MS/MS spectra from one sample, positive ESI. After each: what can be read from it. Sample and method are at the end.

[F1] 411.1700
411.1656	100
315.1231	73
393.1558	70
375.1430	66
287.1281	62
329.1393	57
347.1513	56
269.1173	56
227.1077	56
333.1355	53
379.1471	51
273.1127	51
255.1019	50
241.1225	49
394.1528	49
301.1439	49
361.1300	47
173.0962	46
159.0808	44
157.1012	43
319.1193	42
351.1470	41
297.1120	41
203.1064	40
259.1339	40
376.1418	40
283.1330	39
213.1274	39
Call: Reads as calcium adduct ion (CaC16H34NO6Cl+). (p = 0.68). RT 5.0 min.

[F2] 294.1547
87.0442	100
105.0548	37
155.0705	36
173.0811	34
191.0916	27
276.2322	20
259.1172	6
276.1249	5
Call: Tentatively 3R-[3R-(3R-Hydroxybutyryloxy)-butyryloxy)buteric acid, CC(O)CC(=O)OC(C)CC(=O)OC(C)CC(=O)O (C12H20O7, [M+NH4]+). Likely class: Carboxylic acids and derivatives. (p = 0.69). RT 5.0 min.
Fragment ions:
- m/z 259.1172 C12H19O6+
- m/z 191.0916 C8H15O5+
- m/z 173.0811 C8H13O4+
- m/z 155.0705 C8H11O3+
- m/z 105.0548 C4H9O3+
- m/z 87.0442 C4H7O2+
Ranked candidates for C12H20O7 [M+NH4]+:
- 3R-[3R-(3R-Hydroxybutyryloxy)-butyryloxy)buteric acid, CC(O)CC(=O)OC(C)CC(=O)OC(C)CC(=O)O: 69%
- none of these: 31%

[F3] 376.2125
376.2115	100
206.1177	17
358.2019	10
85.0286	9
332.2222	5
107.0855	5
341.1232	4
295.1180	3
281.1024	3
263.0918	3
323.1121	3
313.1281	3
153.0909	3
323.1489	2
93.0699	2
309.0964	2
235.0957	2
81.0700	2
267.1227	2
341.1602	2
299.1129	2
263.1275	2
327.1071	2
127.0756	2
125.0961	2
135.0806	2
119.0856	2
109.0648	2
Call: Likely formula C21H29NO5 ([M+H]+, ion C21H30NO5+). (p = 0.73). RT 5.0 min.
Fragment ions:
- m/z 376.2115 C21H30NO5+ (precursor)
- m/z 358.2019 C21H28NO4+
- m/z 332.2222 C20H30NO3+
- m/z 267.1227 C14H19O5+
- m/z 263.1275 C15H19O4+
- m/z 263.0918 C14H15O5+
- m/z 235.0957 C13H15O4+
- m/z 206.1177 C12H16NO2+
- m/z 153.0909 C9H13O2+
- m/z 135.0806 C9H11O+
- m/z 127.0756 C7H11O2+
- m/z 125.0961 C8H13O+
- m/z 119.0856 C9H11+
- m/z 109.0648 C7H9O+
- m/z 107.0855 C8H11+
- m/z 93.0699 C7H9+
- m/z 85.0286 C4H5O2+
- m/z 81.0700 C6H9+

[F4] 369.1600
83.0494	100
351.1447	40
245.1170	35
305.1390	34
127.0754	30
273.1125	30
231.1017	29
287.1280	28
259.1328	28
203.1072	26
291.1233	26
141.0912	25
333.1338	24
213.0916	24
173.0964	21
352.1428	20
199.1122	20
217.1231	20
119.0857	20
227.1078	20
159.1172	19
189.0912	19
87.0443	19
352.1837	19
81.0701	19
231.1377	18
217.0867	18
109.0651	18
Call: Small ions: 159.1172 C12H15+, 141.0912 C8H13O2+, 127.0754 C7H11O2+, 119.0857 C9H11+, 109.0651 C7H9O+, 87.0443 C4H7O2+, 83.0494 C5H7O+, 81.0701 C6H9+. Formula: undetermined. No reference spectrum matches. RT 5.0 min.

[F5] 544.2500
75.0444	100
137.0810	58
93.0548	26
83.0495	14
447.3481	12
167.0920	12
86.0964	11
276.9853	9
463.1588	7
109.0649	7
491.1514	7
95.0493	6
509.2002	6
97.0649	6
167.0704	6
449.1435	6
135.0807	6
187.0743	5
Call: Small ions: 167.0920 C6H15O5+, 137.0810 C5H13O4+, 135.0807 C9H11O+, 109.0649 C7H9O+, 97.0649 C6H9O+, 95.0493 C6H7O+, 93.0548 C3H9O3+, 86.0964 C5H12N+, 83.0495 C5H7O+, 75.0444 C3H7O2+. Formula candidates: C24H38N3O11+, score 0.13. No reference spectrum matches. RT 5.0 min.

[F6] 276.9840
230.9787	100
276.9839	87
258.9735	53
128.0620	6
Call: Reads as inorganic or metal-containing ion. (p = 0.80). RT 5.0 min.

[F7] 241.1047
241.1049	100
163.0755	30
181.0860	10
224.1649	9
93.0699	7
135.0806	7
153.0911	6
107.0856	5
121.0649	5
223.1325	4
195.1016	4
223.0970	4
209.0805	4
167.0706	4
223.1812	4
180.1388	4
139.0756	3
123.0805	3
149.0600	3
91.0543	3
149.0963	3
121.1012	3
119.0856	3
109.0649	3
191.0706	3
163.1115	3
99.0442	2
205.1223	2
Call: Likely formula C10H18O5 ([M+Na]+, ion C10H18NaO5+). (p = 0.80). RT 5.0 min.
Fragment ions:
- m/z 241.1049 C10H18NaO5+ (precursor)
- m/z 181.0860 C10H13O3+
- m/z 167.0706 C9H11O3+
- m/z 163.0755 C10H11O2+
- m/z 153.0911 C9H13O2+
- m/z 149.0963 C10H13O+
- m/z 149.0600 C9H9O2+
- m/z 139.0756 C8H11O2+
- m/z 135.0806 C9H11O+
- m/z 123.0805 C8H11O+
- m/z 121.1012 C9H13+
- m/z 121.0649 C8H9O+
- m/z 119.0856 C9H11+
- m/z 109.0649 C7H9O+
- m/z 107.0856 C8H11+
- m/z 99.0442 C5H7O2+
- m/z 93.0699 C7H9+
- m/z 91.0543 C7H7+

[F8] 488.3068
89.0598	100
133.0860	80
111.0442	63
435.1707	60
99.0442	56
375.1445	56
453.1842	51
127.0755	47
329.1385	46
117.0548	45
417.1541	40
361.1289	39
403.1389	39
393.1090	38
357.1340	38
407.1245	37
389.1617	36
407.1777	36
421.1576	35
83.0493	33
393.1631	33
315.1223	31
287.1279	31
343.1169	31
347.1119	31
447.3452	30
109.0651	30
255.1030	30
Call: The ion is C21H46NO11+. A better scan would help confirm this. Some main peaks are unassigned, so the spectrum may be mixed. RT 5.1 min.

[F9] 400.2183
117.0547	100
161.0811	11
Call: Tentatively COC(=O)COCCOCCOCCOCCOCCOCC(=O)OC or a related isomer (C16H30O10, [M+NH4]+). A better scan would help confirm this. (p = 0.50). RT 5.1 min.
Fragment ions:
- m/z 161.0811 C7H13O4+
- m/z 117.0547 C5H9O3+
Ranked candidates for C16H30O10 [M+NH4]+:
- COC(=O)COCCOCCOCCOCCOCCOCC(=O)OC: 6%
- O=C(O)CCOCCOCCOCCOCCOCCOCCC(=O)O: 6%
- none of these: 88%

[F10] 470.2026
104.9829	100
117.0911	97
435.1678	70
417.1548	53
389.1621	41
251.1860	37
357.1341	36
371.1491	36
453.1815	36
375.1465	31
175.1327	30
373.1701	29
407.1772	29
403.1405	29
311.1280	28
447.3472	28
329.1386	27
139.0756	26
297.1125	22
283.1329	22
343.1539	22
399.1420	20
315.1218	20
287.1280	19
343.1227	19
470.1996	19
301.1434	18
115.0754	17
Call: Likely formula C22H28O10 ([M+NH4]+, ion C22H32NO10+). (p = 0.84). RT 5.1 min.
Fragment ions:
- m/z 470.1996 C22H32NO10+ (precursor)
- m/z 417.1548 C22H25O8+
- m/z 403.1405 C21H23O8+
- m/z 371.1491 C21H23O6+
- m/z 357.1341 C20H21O6+
- m/z 343.1539 C20H23O5+
- m/z 329.1386 C19H21O5+
- m/z 311.1280 C19H19O4+
- m/z 301.1434 C18H21O4+
- m/z 287.1280 C17H19O4+
- m/z 251.1860 C12H27O5+
- m/z 175.1327 C9H19O3+
- m/z 139.0756 C8H11O2+
- m/z 117.0911 C6H13O2+
- m/z 115.0754 C6H11O2+
- m/z 104.9829 C2HO5+

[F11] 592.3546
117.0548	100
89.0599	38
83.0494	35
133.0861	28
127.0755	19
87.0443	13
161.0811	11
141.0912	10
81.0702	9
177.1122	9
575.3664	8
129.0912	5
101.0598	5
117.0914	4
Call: Tentatively COC(=O)COCCOCCOCCOCCOCCOCCOCCOCCOCCOCCOCCO (C25H50O14, [M+NH4]+). Likely class: Carboxylic acids and derivatives. (p = 0.70). RT 5.1 min.
Fragment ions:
- m/z 177.1122 C8H17O4+
- m/z 161.0811 C7H13O4+
- m/z 141.0912 C8H13O2+
- m/z 133.0861 C6H13O3+
- m/z 129.0912 C7H13O2+
- m/z 127.0755 C7H11O2+
- m/z 117.0914 C6H13O2+
- m/z 117.0548 C5H9O3+
- m/z 101.0598 C5H9O2+
- m/z 89.0599 C4H9O2+
- m/z 87.0443 C4H7O2+
- m/z 83.0494 C5H7O+
- m/z 81.0702 C6H9+
Ranked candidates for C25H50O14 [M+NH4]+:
- COC(=O)COCCOCCOCCOCCOCCOCCOCCOCCOCCOCCOCCO: 70%
- none of these: 30%

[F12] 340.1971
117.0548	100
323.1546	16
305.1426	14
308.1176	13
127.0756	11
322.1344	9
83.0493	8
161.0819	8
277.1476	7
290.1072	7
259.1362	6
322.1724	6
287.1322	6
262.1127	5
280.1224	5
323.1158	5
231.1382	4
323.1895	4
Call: Ion formula probably C14H30NO8+. (p = 0.67). RT 5.1 min.
Fragment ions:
- m/z 161.0819 C7H13O4+
- m/z 127.0756 C7H11O2+
- m/z 117.0548 C5H9O3+
- m/z 83.0493 C5H7O+

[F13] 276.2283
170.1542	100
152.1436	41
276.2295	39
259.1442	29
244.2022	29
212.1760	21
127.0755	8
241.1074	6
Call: Ion formula probably C13H30N3O3+. This ion alone may not settle the call. (p = 0.63). RT 5.1 min.
Fragment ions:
- m/z 276.2295 C13H30N3O3+ (precursor)
- m/z 244.2022 C12H26N3O2+
- m/z 212.1760 C11H22N3O+
- m/z 170.1542 C10H20NO+
- m/z 152.1436 C10H18N+
- m/z 127.0755 C7H11O2+

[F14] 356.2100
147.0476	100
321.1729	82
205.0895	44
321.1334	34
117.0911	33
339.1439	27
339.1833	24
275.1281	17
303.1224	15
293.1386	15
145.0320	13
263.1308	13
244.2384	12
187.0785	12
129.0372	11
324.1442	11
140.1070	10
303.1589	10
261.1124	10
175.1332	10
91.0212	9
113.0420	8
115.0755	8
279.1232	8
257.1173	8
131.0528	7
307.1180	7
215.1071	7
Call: Likely formula C15H30O6S ([M+NH4]+, ion C15H34NO6S+). (p = 0.77). RT 5.2 min.
Fragment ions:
- m/z 339.1833 C15H31O6S+
- m/z 321.1729 C15H29O5S+
- m/z 263.1308 C12H23O4S+
- m/z 187.0785 C9H15O2S+
- m/z 175.1332 C9H19O3+
- m/z 147.0476 C6H11O2S+
- m/z 145.0320 C6H9O2S+
- m/z 131.0528 C6H11OS+
- m/z 129.0372 C6H9OS+
- m/z 117.0911 C6H13O2+
- m/z 115.0755 C6H11O2+
- m/z 113.0420 C6H9S+
- m/z 91.0212 C3H7OS+

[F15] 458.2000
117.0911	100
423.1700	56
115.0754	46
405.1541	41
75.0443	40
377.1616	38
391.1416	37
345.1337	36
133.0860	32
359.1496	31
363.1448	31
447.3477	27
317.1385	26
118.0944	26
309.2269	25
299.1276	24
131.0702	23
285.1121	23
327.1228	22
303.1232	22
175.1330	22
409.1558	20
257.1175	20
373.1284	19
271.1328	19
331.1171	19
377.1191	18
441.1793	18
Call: Small ions: 133.0860 C6H13O3+, 131.0702 C6H11O3+, 117.0911 C6H13O2+, 115.0754 C6H11O2+, 75.0443 C3H7O2+. Often a marker: 133.0860 (polyethylene glycol unit); isomers are possible. Formula: undetermined. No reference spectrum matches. RT 5.2 min.

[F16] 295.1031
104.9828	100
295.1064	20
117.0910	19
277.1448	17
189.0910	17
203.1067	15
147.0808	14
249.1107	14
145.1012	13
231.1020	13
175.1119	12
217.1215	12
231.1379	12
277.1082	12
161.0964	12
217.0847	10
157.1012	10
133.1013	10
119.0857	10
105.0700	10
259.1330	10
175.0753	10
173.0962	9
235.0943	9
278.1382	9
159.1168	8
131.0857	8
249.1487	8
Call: Ion formula probably C12H23O4S2+. This ion alone may not settle the call. (p = 0.85). RT 5.2 min.
Fragment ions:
- m/z 295.1064 C12H23O4S2+ (precursor)
- m/z 175.1119 C12H15O+
- m/z 173.0962 C12H13O+
- m/z 161.0964 C11H13O+
- m/z 159.1168 C12H15+
- m/z 157.1012 C12H13+
- m/z 147.0808 C10H11O+
- m/z 145.1012 C11H13+
- m/z 133.1013 C10H13+
- m/z 131.0857 C10H11+
- m/z 119.0857 C9H11+
- m/z 117.0910 C6H13O2+
- m/z 105.0700 C8H9+
- m/z 104.9828 C3H5S2+

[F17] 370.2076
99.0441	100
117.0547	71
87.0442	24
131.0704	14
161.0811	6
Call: Tentatively COC(=O)CCOCCOCCOCCOCCOCCC(=O)O or a related isomer (C15H28O9, [M+NH4]+). (p = 0.51). RT 5.2 min.
Fragment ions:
- m/z 161.0811 C7H13O4+
- m/z 131.0704 C6H11O3+
- m/z 117.0547 C5H9O3+
- m/z 99.0441 C5H7O2+
- m/z 87.0442 C4H7O2+
Ranked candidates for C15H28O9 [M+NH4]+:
- COC(=O)CCOCCOCCOCCOCCOCCC(=O)O: 36%
- COC(=O)CCOCCOCCOCCOCCOCC(=O)OC: 16%
- none of these: 48%

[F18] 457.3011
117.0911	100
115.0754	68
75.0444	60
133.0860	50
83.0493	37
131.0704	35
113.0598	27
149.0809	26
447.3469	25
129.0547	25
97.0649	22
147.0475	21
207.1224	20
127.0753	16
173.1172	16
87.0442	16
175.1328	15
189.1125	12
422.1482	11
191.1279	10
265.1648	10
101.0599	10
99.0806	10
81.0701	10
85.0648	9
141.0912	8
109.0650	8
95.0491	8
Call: Likely formula C21H44O10 ([M+H]+, ion C21H45O10+). (p = 0.88). RT 5.2 min.
Fragment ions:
- m/z 265.1648 C12H25O6+
- m/z 207.1224 C9H19O5+
- m/z 191.1279 C9H19O4+
- m/z 189.1125 C9H17O4+
- m/z 175.1328 C9H19O3+
- m/z 173.1172 C9H17O3+
- m/z 149.0809 C6H13O4+
- m/z 141.0912 C8H13O2+
- m/z 133.0860 C6H13O3+
- m/z 131.0704 C6H11O3+
- m/z 129.0547 C6H9O3+
- m/z 127.0753 C7H11O2+
- m/z 117.0911 C6H13O2+
- m/z 115.0754 C6H11O2+
- m/z 113.0598 C6H9O2+
- m/z 109.0650 C7H9O+
- m/z 101.0599 C5H9O2+
- m/z 99.0806 C6H11O+
- m/z 97.0649 C6H9O+
- m/z 95.0491 C6H7O+
- m/z 87.0442 C4H7O2+
- m/z 85.0648 C5H9O+
- m/z 83.0493 C5H7O+
- m/z 81.0701 C6H9+
- m/z 75.0444 C3H7O2+

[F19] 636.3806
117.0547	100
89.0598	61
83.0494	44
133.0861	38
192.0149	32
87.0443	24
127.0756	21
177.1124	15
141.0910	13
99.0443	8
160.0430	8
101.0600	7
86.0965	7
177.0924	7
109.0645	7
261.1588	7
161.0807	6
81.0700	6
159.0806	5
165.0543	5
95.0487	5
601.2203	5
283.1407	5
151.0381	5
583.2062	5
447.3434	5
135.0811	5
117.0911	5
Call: Ion formula probably C27H58NO15+. (p = 0.75). RT 5.3 min.
Fragment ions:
- m/z 192.0149 C5H6NO7+
- m/z 177.1124 C8H17O4+
- m/z 165.0543 C9H9O3+
- m/z 161.0807 C7H13O4+
- m/z 159.0806 C11H11O+
- m/z 141.0910 C8H13O2+
- m/z 135.0811 C9H11O+
- m/z 133.0861 C6H13O3+
- m/z 127.0756 C7H11O2+
- m/z 117.0911 C6H13O2+
- m/z 117.0547 C5H9O3+
- m/z 109.0645 C7H9O+
- m/z 101.0600 C5H9O2+
- m/z 99.0443 C5H7O2+
- m/z 95.0487 C6H7O+
- m/z 89.0598 C4H9O2+
- m/z 87.0443 C4H7O2+
- m/z 83.0494 C5H7O+
- m/z 81.0700 C6H9+

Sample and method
Source given for the study: environmental samples
MS platform: Q Exactive
Sample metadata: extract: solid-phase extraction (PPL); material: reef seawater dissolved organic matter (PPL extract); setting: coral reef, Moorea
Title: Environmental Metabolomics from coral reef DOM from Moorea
